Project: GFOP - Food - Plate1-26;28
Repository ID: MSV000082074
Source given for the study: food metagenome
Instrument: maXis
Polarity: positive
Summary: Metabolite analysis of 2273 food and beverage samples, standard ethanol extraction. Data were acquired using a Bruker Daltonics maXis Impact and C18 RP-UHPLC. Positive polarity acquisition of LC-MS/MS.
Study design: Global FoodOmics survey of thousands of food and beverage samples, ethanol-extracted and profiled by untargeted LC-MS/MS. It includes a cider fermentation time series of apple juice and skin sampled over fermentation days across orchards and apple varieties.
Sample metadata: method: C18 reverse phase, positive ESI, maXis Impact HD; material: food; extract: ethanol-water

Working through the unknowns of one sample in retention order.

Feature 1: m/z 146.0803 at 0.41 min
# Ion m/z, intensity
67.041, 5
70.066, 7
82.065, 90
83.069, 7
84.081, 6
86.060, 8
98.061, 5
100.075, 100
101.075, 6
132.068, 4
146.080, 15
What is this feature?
[M+H]+ of C6H11NO3; best candidate, uncertain: CN1CC(O)CC1C(=O)O. Class: Carboxylic acids and derivatives.
Peaks: 146.080 C6H12NO3+ precursor; 100.075 C5H10NO+ (CH2O2 lost); 86.060 C4H8NO+ (C2H4O2 lost); 82.065 C5H8N+ (CH2O2 + H2O lost)
Candidates for C6H11NO3 [M+H]+, with the chance of each: 0.60 CN1CC(O)CC1C(=O)O; 0.07 O=C(O)C1CCC(O)CN1; 0.04 (4-hydroxy-1-methylpyrrolidin-2-yl) formate, CN1CC(O)CC1OC=O; 0.29 other

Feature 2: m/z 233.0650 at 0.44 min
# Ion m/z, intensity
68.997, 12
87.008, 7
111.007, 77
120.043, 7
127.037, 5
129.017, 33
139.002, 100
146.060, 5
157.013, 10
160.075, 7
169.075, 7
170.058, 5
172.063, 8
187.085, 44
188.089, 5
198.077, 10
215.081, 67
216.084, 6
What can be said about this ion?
Best ion formula, uncertain: C9H13O7+. Another ion of the same compound would help confirm this.
Peaks: 157.013 C6H5O5+ (C3H8O2 lost); 129.017 C5H5O4+ (C4H8O3 lost); 111.007 C5H3O3+ (C4H10O4 lost); 87.008 C3H3O3+ (C6H10O4 lost); 68.997 C3HO2+ (C6H12O5 lost)

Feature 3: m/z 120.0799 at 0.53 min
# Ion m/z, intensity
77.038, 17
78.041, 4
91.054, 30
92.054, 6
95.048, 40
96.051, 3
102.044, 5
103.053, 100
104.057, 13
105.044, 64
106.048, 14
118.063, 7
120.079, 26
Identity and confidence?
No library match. Formula: undetermined. Precursor loses NH3 to 103.053. Small ions: 103.053 C8H7+, 91.054 C7H7+, 77.038 C6H5+.

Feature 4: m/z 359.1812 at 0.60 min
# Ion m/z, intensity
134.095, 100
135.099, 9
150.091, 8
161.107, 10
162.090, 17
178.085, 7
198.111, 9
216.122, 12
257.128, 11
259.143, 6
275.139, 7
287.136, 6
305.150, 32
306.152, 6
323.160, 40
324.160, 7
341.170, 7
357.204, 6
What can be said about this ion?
Likely formula C16H26N2O7 ([M+H]+, ion C16H27N2O7+).
Peaks: 275.139 C15H19N2O3+ (CH8O4 lost); 259.143 C15H19N2O2+ (CH8O5 lost); 257.128 C15H17N2O2+ (CH10O5 lost); 216.122 C10H18NO4+ (C6H9NO3 lost); 198.111 C10H16NO3+ (C6H11NO4 lost); 178.085 C10H12NO2+ (C6H15NO5 lost); 162.090 C10H12NO+ (C6H15NO6 lost); 161.107 C10H13N2+ (C6H14O7 lost); 150.091 C9H12NO+; 134.095 C9H12N+
Candidates for C16H26N2O7 [M+H]+, with the chance of each: 0.15 O=Cc1ccc(CO)n1CCCCNCC(=O)C(O)C(O)C(O)CO (in silico); 0.85 other

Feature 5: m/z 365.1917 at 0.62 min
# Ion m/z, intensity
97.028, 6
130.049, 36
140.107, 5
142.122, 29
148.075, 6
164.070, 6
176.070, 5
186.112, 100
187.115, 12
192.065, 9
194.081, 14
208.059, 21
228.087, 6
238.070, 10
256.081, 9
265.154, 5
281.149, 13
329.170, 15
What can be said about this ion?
Best ion formula, uncertain: C15H29N2O8+.
Peaks: 329.170 C15H25N2O6+ (2 H2O lost); 281.149 C14H21N2O4+ (CH8O4 lost); 265.154 C14H21N2O3+ (CH8O5 lost); 194.081 C10H12NO3+ (C5H17NO5 lost); 192.065 C10H10NO3+ (C5H19NO5 lost); 186.112 C9H16NO3+ (C6H13NO5 lost); 176.070 C10H10NO2+ (C5H19NO6 lost); 164.070 C9H10NO2+; 148.075 C9H10NO+; 142.122 C8H16NO+; 140.107 C8H14NO+; 130.049 C5H8NO3+; 97.028 C5H5O2+

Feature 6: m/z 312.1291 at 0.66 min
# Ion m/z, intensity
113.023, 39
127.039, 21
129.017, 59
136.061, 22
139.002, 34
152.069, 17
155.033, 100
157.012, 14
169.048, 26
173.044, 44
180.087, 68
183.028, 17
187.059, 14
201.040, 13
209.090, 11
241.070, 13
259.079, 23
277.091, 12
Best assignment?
Likely formula C11H18O9 ([M+NH4]+, ion C11H22NO9+). A better scan would help confirm this.
Peaks: 277.091 C11H17O8+ (H2O + NH3 lost); 259.079 C11H15O7+ (2 H2O + NH3 lost); 241.070 C11H13O6+ (H9NO3 lost); 187.059 C8H11O5+ (C3H11NO4 lost); 183.028 C8H7O5+ (C3H15NO4 lost); 169.048 C8H9O4+ (C3H13NO5 lost); 157.012 C6H5O5+ (C5H17NO4 lost); 155.033 C7H7O4+ (C4H15NO5 lost); 152.069 C8H10NO2+ (C3H12O7 lost); 129.017 C5H5O4+ (C6H17NO5 lost); 127.039 C6H7O3+ (C5H15NO6 lost); 113.023 C5H5O3+ (C6H17NO6 lost)
Candidates for C11H18O9 [M+NH4]+, with the chance of each: 0.14 CCOC1OC(COC(=O)CC(=O)O)C(O)C(O)C1O (in silico); 0.86 other

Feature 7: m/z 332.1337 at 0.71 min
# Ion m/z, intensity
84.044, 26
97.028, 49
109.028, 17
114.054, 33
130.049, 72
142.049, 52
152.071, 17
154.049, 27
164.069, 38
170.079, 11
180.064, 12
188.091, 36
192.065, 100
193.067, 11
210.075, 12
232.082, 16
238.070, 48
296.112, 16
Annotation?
Best ion formula, uncertain: C14H22NO8+.
Peaks: 296.112 C14H18NO6+ (2 H2O lost); 238.070 C11H12NO5+ (C3H10O3 lost); 210.075 C10H12NO4+ (C4H10O4 lost); 188.091 C8H14NO4+ (C6H8O4 lost); 180.064 C9H10NO3+ (C5H12O5 lost); 170.079 C8H12NO3+ (C6H10O5 lost); 164.069 C9H10NO2+ (C5H12O6 lost); 154.049 C7H8NO3+ (C7H14O5 lost); 152.071 C8H10NO2+ (C6H12O6 lost); 142.049 C6H8NO3+ (C8H14O5 lost); 130.049 C5H8NO3+; 114.054 C5H8NO2+; 109.028 C6H5O2+; 97.028 C5H5O2+; 84.044 C4H6NO+

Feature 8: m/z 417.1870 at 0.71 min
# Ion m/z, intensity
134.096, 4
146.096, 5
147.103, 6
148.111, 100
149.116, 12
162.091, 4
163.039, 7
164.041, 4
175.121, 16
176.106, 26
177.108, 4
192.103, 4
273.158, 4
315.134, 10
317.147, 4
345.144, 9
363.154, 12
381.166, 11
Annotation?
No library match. Formula: undetermined. Precursor loses 3 H2O to 363.154. Small ions: 148.111 C10H14N+.
